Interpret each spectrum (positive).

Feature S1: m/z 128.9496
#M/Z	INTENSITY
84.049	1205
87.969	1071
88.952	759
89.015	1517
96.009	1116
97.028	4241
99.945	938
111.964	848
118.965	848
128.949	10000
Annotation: Ion formula probably C2H3Cl2O2+. A better scan would help confirm this. RT = 893 s

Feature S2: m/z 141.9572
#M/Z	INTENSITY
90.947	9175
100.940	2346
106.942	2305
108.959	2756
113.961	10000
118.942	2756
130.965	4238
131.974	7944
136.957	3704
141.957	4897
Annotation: Reads as inorganic or metal-containing ion. RT = 894 s

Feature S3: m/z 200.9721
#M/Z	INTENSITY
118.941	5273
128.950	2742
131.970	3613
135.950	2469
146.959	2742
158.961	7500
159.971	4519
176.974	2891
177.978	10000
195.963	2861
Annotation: Ion formula probably C9H3ClNaO2+. A better scan would help confirm this. Some main peaks are unassigned, so the spectrum may be mixed. RT = 894 s

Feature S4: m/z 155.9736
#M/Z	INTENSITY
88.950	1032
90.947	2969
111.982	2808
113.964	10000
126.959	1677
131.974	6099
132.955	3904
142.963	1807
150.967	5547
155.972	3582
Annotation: Reads as inorganic or metal-containing ion. RT = 895 s

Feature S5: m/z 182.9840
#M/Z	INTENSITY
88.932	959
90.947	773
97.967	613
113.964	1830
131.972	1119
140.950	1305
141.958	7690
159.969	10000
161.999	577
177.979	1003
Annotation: Reads as inorganic or metal-containing ion. RT = 897 s

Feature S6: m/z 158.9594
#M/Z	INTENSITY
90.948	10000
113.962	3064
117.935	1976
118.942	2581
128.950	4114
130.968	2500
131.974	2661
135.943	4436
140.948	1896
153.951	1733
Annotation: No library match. Formula: undetermined. Precursor loses H2O to 140.948, CH2O to 128.950. RT = 900 s

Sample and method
Source: Citrus medica
MS platform: maXis 4G
Material: leaf
Extract: ethanol
Strain: Citron
Title: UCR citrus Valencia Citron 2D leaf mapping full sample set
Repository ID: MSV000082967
